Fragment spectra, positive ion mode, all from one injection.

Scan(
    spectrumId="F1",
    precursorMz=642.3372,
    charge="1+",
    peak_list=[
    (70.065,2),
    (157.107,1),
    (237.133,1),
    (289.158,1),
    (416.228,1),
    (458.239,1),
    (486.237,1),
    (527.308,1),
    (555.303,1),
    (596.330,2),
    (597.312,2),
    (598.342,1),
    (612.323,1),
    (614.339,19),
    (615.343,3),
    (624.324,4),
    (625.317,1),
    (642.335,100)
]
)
Precursor loses H2O to 624.324, CO to 614.339. Small ions: 70.065 C4H8N+.

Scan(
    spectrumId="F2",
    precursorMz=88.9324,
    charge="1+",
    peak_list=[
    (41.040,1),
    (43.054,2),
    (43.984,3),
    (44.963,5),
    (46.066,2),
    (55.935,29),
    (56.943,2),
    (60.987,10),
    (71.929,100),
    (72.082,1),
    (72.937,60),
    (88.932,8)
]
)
Likely inorganic or metal-containing ion.

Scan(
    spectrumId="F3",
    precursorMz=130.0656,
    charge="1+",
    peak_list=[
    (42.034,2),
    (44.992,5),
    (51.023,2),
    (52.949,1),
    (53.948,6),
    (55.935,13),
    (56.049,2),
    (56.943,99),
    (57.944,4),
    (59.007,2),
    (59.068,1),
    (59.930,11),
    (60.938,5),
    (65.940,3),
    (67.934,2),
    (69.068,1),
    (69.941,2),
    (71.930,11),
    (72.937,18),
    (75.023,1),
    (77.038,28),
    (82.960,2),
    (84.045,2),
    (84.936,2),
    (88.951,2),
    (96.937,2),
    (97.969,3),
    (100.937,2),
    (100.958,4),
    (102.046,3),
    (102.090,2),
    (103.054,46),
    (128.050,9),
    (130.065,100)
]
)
Composition C9H8N+; not identified further.

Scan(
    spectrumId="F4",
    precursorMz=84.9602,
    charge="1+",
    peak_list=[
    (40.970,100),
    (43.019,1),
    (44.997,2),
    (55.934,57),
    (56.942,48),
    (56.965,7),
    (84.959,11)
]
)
Likely inorganic or metal-containing ion.

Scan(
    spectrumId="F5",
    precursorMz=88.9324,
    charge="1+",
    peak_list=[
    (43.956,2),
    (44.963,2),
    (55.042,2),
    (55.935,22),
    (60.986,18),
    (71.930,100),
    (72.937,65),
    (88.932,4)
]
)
Likely inorganic or metal-containing ion.

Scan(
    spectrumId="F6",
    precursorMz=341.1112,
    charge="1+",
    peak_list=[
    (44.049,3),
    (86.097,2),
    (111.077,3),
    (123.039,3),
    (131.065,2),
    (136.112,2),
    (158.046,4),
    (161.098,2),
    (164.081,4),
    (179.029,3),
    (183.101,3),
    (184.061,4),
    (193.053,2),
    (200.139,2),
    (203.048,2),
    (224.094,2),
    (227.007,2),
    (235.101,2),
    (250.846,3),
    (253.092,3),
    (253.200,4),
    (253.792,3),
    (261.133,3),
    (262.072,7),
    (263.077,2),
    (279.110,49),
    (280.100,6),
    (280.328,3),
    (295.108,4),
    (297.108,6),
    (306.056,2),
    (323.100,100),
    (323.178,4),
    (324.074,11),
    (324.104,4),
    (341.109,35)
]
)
Formula candidates: C16H18N2NaO5+ (53% of fragment height). Precursor loses H2O to 323.100.

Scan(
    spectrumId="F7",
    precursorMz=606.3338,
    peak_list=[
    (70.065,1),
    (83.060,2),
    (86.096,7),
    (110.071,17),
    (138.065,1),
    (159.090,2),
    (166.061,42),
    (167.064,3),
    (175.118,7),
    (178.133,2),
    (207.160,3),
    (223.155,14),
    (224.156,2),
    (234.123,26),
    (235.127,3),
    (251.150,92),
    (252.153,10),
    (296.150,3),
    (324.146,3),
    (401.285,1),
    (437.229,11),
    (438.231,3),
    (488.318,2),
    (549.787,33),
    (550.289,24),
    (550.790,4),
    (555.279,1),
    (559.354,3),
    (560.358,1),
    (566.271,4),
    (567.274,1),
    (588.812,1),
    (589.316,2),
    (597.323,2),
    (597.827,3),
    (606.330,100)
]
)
Small ions: 110.071 C5H8N3+, 86.096 C5H12N+. Possible markers: 110.071 (histidine immonium).

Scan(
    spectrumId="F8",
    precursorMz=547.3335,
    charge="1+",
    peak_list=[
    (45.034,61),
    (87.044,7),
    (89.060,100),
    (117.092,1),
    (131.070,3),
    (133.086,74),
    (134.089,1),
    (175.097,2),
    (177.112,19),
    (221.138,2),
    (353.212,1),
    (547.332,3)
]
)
Likely dodecaethylene glycol, OCCOCCOCCOCCOCCOCCOCCOCCOCCOCCOCCOCCO (C24H50O13, [M+H]+). Class: Organooxygen compounds.
Candidates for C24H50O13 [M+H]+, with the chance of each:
dodecaethylene glycol, OCCOCCOCCOCCOCCOCCOCCOCCOCCOCCOCCOCCO (0.81)
not listed (0.19)
Annotated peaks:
547.332 C24H51O13+ (precursor)
177.112 C8H17O4+ from *CCOCCOCCOCCO
133.086 C6H13O3+ from *CCOCCOCCO
89.060 C4H9O2+ from *CCOCCO
87.044 C4H7O2+
45.034 C2H5O+

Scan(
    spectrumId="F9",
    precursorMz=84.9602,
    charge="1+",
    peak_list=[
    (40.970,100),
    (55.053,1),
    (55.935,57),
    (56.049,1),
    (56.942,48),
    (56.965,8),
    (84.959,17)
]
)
Likely inorganic or metal-containing ion.

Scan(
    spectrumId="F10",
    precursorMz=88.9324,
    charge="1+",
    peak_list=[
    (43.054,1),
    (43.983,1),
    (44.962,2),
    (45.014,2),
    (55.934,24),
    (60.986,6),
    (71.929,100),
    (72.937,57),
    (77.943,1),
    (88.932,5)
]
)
Likely inorganic or metal-containing ion.

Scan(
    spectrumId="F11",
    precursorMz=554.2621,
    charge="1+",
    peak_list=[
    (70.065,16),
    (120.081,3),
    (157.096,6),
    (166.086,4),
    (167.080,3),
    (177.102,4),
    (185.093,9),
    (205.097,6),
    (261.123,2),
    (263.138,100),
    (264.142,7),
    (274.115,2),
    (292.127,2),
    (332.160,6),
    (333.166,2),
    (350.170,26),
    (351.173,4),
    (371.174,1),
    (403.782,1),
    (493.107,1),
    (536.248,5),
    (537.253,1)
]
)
[M+H]+ of C28H35N5O7; probably NCC(=O)NC(Cc1ccccc1)C(=O)NC(CO)C(=O)N1CCCC1C(=O)NC(Cc1ccccc1)C(=O)O or a near isomer. Class: Polypeptides.
Candidates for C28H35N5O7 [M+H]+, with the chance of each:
NCC(=O)NC(Cc1ccccc1)C(=O)NC(CO)C(=O)N1CCCC1C(=O)NC(Cc1ccccc1)C(=O)O (0.77)
not listed (0.23)
Annotated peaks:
350.170 C17H24N3O5+
332.160 C17H22N3O4+
263.138 C14H19N2O3+
205.097 C11H13N2O2+
185.093 C8H13N2O3+
157.096 C7H13N2O2+
70.065 C4H8N+

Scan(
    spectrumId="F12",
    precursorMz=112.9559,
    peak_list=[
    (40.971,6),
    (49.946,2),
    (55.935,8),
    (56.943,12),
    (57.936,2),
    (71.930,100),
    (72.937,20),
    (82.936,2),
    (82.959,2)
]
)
Likely inorganic or metal-containing ion.

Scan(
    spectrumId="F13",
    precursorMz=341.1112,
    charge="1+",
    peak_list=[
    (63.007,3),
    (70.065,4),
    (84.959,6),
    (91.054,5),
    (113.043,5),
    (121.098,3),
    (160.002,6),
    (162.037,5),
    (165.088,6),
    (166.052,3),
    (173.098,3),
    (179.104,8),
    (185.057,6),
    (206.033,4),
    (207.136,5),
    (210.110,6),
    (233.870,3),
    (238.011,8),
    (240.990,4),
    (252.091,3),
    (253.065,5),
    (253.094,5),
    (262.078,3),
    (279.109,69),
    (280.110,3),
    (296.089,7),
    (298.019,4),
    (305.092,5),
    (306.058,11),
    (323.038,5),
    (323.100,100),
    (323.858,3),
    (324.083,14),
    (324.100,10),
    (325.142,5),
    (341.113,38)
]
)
Formula candidates: C16H18N2NaO5+ (58% of fragment height). Precursor loses NH3 to 324.083, H2O to 323.100.

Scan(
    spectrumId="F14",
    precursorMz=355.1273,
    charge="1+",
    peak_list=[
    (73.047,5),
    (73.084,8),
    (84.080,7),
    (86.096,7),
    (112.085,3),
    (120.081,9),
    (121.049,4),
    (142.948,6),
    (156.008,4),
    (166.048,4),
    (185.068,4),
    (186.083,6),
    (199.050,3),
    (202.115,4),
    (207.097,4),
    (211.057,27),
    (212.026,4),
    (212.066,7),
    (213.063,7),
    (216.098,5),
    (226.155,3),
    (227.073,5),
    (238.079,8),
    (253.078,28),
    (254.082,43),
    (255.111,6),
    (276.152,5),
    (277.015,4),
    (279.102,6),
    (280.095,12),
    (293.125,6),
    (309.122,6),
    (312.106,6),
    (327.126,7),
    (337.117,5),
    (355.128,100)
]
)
Best ion formula, uncertain: C17H20N2NaO5+.

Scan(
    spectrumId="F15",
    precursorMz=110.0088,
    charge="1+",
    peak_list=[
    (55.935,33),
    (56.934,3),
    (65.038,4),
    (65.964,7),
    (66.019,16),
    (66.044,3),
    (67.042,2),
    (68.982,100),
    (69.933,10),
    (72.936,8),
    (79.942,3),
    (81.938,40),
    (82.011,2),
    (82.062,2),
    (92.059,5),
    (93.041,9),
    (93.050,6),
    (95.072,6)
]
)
Likely inorganic or metal-containing ion.

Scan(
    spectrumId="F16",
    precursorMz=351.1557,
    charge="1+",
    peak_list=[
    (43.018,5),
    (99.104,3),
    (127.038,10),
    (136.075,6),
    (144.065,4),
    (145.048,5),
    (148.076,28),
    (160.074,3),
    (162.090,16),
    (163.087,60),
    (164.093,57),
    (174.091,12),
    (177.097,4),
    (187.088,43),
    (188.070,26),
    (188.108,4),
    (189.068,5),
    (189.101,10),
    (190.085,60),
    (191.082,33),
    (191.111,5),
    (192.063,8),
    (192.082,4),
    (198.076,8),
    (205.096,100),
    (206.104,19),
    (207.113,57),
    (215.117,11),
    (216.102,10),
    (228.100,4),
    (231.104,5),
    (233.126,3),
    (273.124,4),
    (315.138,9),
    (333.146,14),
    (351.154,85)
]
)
Precursor loses C6H10O4 to 205.096, C8H13NO5 to 148.076. Small ions: 174.091 C11H12NO+, 164.093 C7H10N5+, 43.018 C2H3O+.

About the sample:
Sample origin: Homo sapiens
MS platform: 6545 Q-TOF LC/MS
Dose: 40 uL injection
Study: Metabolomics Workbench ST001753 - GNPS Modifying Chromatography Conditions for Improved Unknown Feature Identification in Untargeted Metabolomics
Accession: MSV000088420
